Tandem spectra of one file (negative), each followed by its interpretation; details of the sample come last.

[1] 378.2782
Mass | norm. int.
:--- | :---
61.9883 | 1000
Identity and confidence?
Ion formula probably C20H41ClNO3-. (p = 0.60). CE 27.5.

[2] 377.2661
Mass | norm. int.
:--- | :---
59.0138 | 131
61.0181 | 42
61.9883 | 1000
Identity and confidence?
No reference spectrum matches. Candidate ion formulas, none certain: C18H37N2O6- (score 0.50, explains 54%). Low-mass fragments fit 59.0138 C2H3O2-. CE 27.5.

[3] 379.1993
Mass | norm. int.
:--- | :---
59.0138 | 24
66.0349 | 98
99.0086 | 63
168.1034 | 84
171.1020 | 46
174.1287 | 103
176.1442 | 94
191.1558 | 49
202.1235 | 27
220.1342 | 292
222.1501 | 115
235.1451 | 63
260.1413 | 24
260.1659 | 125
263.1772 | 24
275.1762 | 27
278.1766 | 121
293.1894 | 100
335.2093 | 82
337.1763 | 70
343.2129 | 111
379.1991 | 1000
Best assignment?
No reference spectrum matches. Formula: undetermined. Neutral losses: CO2 to 335.2093. Low-mass fragments fit 174.1287 C12H16N-, 168.1034 C9H14NO2-, 99.0086 C4H3O3-, 66.0349 C4H4N-, 59.0138 C2H3O2-. CE 27.5.

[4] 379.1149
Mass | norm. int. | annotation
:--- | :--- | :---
57.0338 | 149 | C3H5O-
59.0130 | 225 | C2H3O2-
82.0290 | 63 | 
99.0451 | 154 | C5H7O2-
101.0244 | 68 | C4H5O3-
125.0244 | 57 | C6H5O3-
136.0405 | 91 | C7H6NO2-
152.0355 | 53 | C7H6NO3-
201.0670 | 80 | C11H9N2O2-
235.1195 | 56 | 
242.0844 | 73 | 
243.0776 | 115 | C13H11N2O3-
247.0722 | 41 | C12H11N2O4-
257.0570 | 42 | C13H9N2O4-
257.0931 | 48 | C14H13N2O3-
270.0648 | 253 | C14H10N2O4-•
285.0883 | 1000 | C15H13N2O4- loss of C2H6O4
287.0676 | 100 | C14H11N2O5- loss of C3H8O3
317.1143 | 285 | C16H17N2O5- loss of CH2O3
361.1042 | 44 | C17H17N2O7- loss of H2O
379.1161 | 315 | C17H19N2O8- (precursor)
Annotation?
C17H19N2O8-; most likely C17H20N2O8 as [M-H]-. No structure assigned. (p = 0.84). CE 27.5.

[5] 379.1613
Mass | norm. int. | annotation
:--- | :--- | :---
59.0138 | 588 | C2H3O2-
71.0138 | 409 | C3H3O2-
73.0293 | 117 | C3H5O2-
85.0293 | 62 | C4H5O2-
89.0244 | 737 | C3H5O3-
99.0088 | 148 | C4H3O3-
101.0244 | 275 | C4H5O3-
113.0245 | 172 | C5H5O3-
119.0349 | 123 | C4H7O4-
131.0348 | 68 | C5H7O4-
149.0455 | 231 | C5H9O5-
155.1076 | 52 | C9H15O2-
161.0454 | 33 | C6H9O5-
179.0559 | 47 | C6H11O6-
191.0571 | 73 | C7H11O6-
199.0972 | 64 | C10H15O4-
247.1175 | 41 | 
251.0771 | 31 | C9H15O8-
379.1611 | 1000 | C16H27O10- (precursor)
Best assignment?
[M-H]- of C16H28O10; a weak lead is 3-Methyl-3-butenyl apiosyl-(1->6)-glucoside, C=C(C)CCOC1OC(COC2OCC(O)(CO)C2O)C(O)C(O)C1O or something close to it. Class: Fatty Acyls. (p = 0.51). CE 27.5.
Possible structures for C16H28O10 [M-H]- (probability): 3-Methyl-3-butenyl apiosyl-(1->6)-glucoside, C=C(C)CCOC1OC(COC2OCC(O)(CO)C2O)C(O)C(O)C1O (10%); not listed (90%)

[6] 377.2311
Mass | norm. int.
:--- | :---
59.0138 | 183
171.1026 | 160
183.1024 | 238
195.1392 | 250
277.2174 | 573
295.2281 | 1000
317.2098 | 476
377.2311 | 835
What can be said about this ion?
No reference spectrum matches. Formula: undetermined. Neutral losses: C2H4O2 to 317.2098. Low-mass fragments fit 59.0138 C2H3O2-. CE 27.5.

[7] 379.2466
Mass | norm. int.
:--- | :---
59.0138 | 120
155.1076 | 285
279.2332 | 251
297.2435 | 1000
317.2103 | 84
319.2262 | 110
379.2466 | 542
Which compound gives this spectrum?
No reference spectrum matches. Formula: undetermined. Neutral losses: C2H4O2 to 319.2262. Low-mass fragments fit 155.1076 C9H15O2-, 59.0138 C2H3O2-. CE 27.5.

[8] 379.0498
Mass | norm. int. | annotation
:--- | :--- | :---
135.0817 | 234 | C9H11O-
185.1185 | 62 | 
209.1184 | 63 | 
269.0459 | 808 | C15H9O5-
284.0694 | 1000 | C16H12O5-•
287.1661 | 102 | 
299.0928 | 626 | C17H15O5- loss of SO3
305.1764 | 224 | 
341.1963 | 62 | 
343.2128 | 304 | 
379.0497 | 978 | C17H15O8S- (precursor)
What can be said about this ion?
Ion formula probably C17H15O8S-. (p = 0.65). CE 27.5.
Possible structures for C17H16O8S [M-H]- (probability): COc1ccc2c(c1OC)OC1c3ccc(OS(=O)(=O)O)cc3OCC21 (24%); not listed (76%)

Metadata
Study organism: Astragalus membranaceus
Instrument: Q Exactive
Dataset: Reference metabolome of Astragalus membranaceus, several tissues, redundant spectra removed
